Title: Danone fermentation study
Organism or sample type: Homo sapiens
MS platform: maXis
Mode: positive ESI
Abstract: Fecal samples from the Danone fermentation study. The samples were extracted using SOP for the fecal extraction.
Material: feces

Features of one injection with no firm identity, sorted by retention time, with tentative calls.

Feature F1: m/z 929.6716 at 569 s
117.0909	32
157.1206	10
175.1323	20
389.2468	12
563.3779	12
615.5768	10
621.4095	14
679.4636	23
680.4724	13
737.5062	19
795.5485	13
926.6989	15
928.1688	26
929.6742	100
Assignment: Fragments with one fitting formula: 117.0909 C6H13O2+.

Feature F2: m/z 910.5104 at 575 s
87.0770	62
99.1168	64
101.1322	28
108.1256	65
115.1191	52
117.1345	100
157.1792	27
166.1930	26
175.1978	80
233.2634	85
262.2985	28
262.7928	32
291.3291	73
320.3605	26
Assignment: Fragments with one fitting formula: 101.1322 C7H17+, 99.1168 C7H15+.

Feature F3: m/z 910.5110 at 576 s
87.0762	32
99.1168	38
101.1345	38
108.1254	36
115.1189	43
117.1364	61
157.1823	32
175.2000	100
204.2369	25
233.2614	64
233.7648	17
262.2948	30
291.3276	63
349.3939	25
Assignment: Fragments with one fitting formula: 99.1168 C7H15+.

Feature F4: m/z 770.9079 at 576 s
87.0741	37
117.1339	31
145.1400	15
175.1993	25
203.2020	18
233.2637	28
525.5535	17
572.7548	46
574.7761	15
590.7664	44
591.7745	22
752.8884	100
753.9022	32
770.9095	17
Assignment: No annotation.

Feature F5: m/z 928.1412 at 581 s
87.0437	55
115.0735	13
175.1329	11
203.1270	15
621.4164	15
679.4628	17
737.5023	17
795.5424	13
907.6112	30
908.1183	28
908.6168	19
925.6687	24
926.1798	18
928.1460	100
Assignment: Fragments with one fitting formula: 87.0437 C4H7O2+.

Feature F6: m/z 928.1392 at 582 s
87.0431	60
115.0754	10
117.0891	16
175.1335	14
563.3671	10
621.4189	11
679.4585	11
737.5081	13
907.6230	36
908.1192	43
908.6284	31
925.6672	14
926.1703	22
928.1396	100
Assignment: Fragments with one fitting formula: 115.0754 C6H11O2+.

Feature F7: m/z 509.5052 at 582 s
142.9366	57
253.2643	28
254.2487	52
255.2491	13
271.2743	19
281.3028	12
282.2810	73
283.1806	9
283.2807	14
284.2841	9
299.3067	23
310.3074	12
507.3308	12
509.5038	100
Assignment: Ion formula probably C32H65N2O2+. A better scan would help confirm this.

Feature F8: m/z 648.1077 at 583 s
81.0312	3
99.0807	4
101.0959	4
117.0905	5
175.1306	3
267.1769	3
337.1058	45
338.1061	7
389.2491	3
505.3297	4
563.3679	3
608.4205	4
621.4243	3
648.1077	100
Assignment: Fragments with one fitting formula: 117.0905 C6H13O2+, 101.0959 C6H13O+.

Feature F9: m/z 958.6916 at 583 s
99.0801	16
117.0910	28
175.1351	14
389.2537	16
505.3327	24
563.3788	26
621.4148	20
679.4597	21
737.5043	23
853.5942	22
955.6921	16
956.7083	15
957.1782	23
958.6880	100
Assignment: Fragments with one fitting formula: 117.0910 C6H13O2+, 99.0801 C6H11O+.

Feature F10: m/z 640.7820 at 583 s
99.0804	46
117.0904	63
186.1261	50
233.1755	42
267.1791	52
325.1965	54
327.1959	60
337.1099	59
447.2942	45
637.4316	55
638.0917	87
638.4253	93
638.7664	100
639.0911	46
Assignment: Fragments with one fitting formula: 117.0904 C6H13O2+, 99.0804 C6H11O+.

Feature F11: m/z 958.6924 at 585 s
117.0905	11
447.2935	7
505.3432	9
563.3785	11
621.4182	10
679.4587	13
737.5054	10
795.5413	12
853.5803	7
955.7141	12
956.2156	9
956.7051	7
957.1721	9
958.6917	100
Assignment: Fragments with one fitting formula: 117.0905 C6H13O2+.

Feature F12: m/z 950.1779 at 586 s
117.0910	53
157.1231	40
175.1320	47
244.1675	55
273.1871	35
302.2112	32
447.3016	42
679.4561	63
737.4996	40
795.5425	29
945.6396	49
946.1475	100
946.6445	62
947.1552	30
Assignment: Fragments with one fitting formula: 117.0910 C6H13O2+.

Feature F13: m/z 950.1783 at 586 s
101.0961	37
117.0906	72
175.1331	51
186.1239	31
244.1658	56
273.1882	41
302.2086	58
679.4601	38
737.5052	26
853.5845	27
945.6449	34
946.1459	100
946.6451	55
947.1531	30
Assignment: Fragments with one fitting formula: 117.0906 C6H13O2+, 101.0961 C6H13O+.

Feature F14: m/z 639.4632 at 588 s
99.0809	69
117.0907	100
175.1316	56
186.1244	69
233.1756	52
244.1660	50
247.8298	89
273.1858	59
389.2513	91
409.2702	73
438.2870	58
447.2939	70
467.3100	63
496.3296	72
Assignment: Fragments with one fitting formula: 117.0907 C6H13O2+.

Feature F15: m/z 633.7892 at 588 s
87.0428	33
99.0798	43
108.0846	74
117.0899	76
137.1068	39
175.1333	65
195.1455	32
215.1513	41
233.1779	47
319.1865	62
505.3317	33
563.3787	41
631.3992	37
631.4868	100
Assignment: Fragments with one fitting formula: 137.1068 C8H13N2+, 99.0798 C6H11O+.
